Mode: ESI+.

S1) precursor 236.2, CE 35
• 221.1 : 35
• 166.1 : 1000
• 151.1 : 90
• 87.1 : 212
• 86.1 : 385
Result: Ion formula probably C14H22NO2+. The call may need more than this one scan. tR 1330 s.

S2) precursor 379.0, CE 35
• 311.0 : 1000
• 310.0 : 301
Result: Likely inorganic or metal-containing ion. A better scan would help confirm this. tR 1234 s.

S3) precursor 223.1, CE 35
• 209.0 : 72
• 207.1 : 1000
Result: Likely siloxane background ion. A better scan would help confirm this. tR 1621 s.

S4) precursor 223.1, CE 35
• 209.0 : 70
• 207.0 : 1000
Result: Likely siloxane background ion. A better scan would help confirm this. The spectrum may be mixed. tR 1577 s.

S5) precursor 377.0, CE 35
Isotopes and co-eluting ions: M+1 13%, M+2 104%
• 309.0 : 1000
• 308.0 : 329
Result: Likely inorganic or metal-containing ion. A better scan would help confirm this. tR 1122 s.

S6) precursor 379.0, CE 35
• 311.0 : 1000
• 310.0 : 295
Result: Likely inorganic or metal-containing ion. A better scan would help confirm this. tR 1088 s.

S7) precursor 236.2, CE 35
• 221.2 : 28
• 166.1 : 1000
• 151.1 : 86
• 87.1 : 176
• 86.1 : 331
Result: Ion formula probably C14H22NO2+. The call may need more than this one scan. The spectrum may be mixed. tR 963 s.

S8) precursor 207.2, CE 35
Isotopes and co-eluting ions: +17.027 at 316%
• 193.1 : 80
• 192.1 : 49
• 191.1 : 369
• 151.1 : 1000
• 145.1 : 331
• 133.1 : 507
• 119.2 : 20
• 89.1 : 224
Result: Ion formula probably C10H23O4+. The call may need more than this one scan. tR 1605 s.

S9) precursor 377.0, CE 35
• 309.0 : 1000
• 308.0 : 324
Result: Likely inorganic or metal-containing ion. A better scan would help confirm this. tR 1042 s.

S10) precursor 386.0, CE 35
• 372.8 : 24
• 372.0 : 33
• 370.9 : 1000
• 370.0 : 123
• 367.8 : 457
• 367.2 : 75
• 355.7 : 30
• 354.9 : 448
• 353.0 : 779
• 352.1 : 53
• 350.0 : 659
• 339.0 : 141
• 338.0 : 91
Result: Likely inorganic or metal-containing ion. A better scan would help confirm this. tR 1015 s.

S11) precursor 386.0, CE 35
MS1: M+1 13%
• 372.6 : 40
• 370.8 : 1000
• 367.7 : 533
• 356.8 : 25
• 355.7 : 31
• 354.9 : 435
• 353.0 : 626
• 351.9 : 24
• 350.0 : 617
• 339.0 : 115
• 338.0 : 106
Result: Likely inorganic or metal-containing ion. A better scan would help confirm this. tR 916 s.

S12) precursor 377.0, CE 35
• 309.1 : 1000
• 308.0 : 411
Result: Likely inorganic or metal-containing ion. A better scan would help confirm this. tR 966 s.

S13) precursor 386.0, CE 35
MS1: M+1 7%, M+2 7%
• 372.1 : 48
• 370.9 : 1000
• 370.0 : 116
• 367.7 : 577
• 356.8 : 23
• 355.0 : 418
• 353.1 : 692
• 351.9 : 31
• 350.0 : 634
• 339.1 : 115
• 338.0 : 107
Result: Likely inorganic or metal-containing ion. A better scan would help confirm this. tR 1142 s.

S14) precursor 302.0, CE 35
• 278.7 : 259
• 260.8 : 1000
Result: Likely inorganic or metal-containing ion. A better scan would help confirm this. tR 1064 s.

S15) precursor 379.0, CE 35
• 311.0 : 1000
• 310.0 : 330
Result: Likely inorganic or metal-containing ion. A better scan would help confirm this. tR 993 s.

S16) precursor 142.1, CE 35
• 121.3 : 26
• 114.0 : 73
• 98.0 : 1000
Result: Ion formula probably C6H12N3O+. A better scan would help confirm this. tR 905 s.

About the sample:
Instrument: LTQ-FT (Thermo Fisher Scientific)
This injection: a blank or control run
Project: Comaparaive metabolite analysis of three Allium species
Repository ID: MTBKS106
